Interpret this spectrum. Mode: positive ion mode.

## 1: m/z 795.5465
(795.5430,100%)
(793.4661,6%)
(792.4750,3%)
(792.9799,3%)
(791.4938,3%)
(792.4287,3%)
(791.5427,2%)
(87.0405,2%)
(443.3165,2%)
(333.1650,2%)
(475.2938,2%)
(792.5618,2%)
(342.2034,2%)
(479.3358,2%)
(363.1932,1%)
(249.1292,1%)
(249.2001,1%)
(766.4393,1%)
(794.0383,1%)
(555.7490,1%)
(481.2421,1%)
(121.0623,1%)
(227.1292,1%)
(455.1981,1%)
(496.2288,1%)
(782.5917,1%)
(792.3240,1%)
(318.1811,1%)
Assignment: Tentative composition C39H80NaO14+. Another ion of the same compound would help confirm this. RT = 4.4 min

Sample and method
Sample origin: Homo sapiens
Acquired on: maXis
Sample: material: skin; clinical group: healthy
Title: DrugMetabolism
